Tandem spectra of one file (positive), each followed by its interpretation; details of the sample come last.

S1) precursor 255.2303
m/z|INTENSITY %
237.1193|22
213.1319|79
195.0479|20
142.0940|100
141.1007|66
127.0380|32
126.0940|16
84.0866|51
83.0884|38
Ion formula probably C16H31O2+. A better scan would help confirm this. Observed at 147 s.

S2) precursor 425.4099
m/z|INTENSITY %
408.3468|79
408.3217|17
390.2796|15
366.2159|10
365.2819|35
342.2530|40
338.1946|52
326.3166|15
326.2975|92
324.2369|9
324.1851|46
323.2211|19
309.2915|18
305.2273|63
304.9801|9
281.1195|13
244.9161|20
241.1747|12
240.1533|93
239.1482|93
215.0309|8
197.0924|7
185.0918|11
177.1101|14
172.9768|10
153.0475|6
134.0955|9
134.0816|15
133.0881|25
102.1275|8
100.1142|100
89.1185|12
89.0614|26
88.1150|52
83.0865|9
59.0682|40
Fragments with one fitting formula: 134.0816 C5H12NO3+, 102.1275 C6H16N+, 83.0865 C6H11+. No formula scored well. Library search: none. Observed at 153 s.

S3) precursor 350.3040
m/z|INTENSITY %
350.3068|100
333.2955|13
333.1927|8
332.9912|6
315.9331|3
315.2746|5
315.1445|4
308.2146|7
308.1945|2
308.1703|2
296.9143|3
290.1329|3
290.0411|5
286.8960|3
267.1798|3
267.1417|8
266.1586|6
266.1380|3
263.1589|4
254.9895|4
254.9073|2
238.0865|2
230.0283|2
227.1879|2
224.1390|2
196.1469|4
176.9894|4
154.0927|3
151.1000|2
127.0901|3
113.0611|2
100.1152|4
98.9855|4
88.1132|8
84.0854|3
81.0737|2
Ion formula probably C22H40NO2+. Observed at 150 s.

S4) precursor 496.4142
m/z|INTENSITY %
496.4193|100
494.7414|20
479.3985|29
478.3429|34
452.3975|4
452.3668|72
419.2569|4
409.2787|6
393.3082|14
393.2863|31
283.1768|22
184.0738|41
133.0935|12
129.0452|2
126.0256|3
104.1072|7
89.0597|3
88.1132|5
Fragments with one fitting formula: 104.1072 C5H14NO+, 88.1132 C5H14N+. No formula scored well. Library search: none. Observed at 158 s.

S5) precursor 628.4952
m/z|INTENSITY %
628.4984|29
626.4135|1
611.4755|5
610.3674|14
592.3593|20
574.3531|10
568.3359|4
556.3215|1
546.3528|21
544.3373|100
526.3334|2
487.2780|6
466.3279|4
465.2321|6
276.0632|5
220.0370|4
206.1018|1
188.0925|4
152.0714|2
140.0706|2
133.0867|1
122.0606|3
Ion formula probably C32H70NO10+. A better scan would help confirm this. Some main peaks are unassigned, so the spectrum may be mixed. Observed at 146 s.

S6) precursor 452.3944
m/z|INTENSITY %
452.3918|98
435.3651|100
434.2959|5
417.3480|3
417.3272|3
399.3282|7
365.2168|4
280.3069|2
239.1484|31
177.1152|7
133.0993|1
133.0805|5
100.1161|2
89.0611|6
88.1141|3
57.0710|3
Ion formula C24H54NO6+; adduct and structure open. A better scan would help confirm this. Observed at 158 s.

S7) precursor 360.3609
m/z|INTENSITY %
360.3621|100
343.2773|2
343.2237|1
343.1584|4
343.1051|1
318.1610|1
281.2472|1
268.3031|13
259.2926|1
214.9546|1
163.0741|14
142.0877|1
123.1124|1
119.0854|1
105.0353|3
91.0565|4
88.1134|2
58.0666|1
Ion formula probably C25H46N+. The call may need more than this one scan. Observed at 152 s.

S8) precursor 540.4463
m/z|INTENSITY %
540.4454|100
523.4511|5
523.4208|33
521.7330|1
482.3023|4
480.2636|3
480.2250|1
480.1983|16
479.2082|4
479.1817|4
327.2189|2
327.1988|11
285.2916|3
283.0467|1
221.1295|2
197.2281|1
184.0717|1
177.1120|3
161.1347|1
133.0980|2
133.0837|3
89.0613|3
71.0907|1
Ion formula probably C28H62NO8+. A better scan would help confirm this. Observed at 148 s.

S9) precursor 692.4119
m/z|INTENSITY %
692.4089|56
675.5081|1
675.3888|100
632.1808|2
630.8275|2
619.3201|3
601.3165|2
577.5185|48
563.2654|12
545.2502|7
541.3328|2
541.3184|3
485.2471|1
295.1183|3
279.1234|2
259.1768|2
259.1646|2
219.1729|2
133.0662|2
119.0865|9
Precursor loses NH3 to 675.3888. Fragments with one fitting formula: 119.0865 C9H11+. No formula scored well. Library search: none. Observed at 157 s.

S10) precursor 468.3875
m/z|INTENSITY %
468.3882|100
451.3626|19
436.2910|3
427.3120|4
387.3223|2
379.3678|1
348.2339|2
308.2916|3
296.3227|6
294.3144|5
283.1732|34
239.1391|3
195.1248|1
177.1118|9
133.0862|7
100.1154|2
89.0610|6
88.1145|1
Ion formula probably C24H54NO7+. A better scan would help confirm this. Observed at 158 s.

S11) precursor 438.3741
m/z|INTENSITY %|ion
438.3792|100|C23H52NO6+ (precursor)
422.1005|3|
421.3546|38|C23H49O6+ (loss of NH3)
421.3186|7|
421.2710|9|
420.3079|4|
420.2583|3|
420.2048|5|
403.2414|2|
397.3074|4|
397.2724|5|
397.2076|4|
395.2523|3|
393.2938|2|
378.2455|11|
378.2070|10|
351.2362|2|
337.2043|6|
337.1807|11|
336.1880|7|
335.1728|3|
321.2184|5|
321.2026|3|
284.2946|24|
268.0594|2|
266.2830|23|
256.9622|2|
239.1495|77|C10H23O6+
177.1105|8|
170.9989|2|
155.0098|7|
133.0855|18|
127.0857|4|
100.1132|7|
89.0604|9|
88.1126|6|
C23H52NO6+; most likely C23H48O6 as [M+NH4]+. No structure assigned. A better scan would help confirm this. Observed at 143 s.
Chance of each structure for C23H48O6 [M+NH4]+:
  2-[2-[2-[2-(2-tridecoxyethoxy)ethoxy]ethoxy]ethoxy]ethanol, CCCCCCCCCCCCCOCCOCCOCCOCCOCCO, p=0.33
  other, p=0.67

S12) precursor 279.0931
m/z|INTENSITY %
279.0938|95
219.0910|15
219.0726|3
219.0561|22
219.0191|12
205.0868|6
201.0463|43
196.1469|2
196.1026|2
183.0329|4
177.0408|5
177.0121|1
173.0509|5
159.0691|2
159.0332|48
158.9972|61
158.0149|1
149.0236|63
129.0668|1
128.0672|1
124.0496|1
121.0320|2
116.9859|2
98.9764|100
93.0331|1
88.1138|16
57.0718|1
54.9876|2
Ion formula C18H16OP+; adduct and structure open. Some main peaks are unassigned, so the spectrum may be mixed. Observed at 157 s.

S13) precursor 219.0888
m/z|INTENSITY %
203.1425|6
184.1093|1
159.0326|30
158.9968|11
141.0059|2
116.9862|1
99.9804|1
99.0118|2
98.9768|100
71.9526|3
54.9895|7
Reads as metal adduct ion. Observed at 155 s.

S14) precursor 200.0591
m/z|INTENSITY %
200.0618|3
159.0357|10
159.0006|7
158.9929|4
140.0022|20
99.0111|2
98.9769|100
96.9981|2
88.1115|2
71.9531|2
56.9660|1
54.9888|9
Probably not a sample metabolite as such: calcium adduct ion, CaC7H14NO3+. Observed at 152 s.

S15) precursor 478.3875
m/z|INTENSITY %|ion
478.3875|100|C29H52NO4+ (precursor)
443.3202|3|
443.2671|2|
443.2534|1|
437.3671|1|
437.2929|4|
434.2821|1|
434.2540|1|
425.2556|1|
418.2219|1|
418.1891|12|
418.1458|1|
391.2411|1|
377.2232|1|
373.2411|1|
371.0995|2|
359.2460|1|
355.0689|2|
327.2226|1|
322.2145|1|
306.3054|1|
295.1921|1|
294.1442|1|
281.0569|1|
102.1259|1|
88.1128|58|C5H14N+
88.0754|2|
Ion formula C29H52NO4+; adduct and structure open. A better scan would help confirm this. Observed at 143 s.

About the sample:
Source: Mus musculus
Enos background: +/+
Material: sciatic nerve
Health: diabetic
Genotype: db/db
Data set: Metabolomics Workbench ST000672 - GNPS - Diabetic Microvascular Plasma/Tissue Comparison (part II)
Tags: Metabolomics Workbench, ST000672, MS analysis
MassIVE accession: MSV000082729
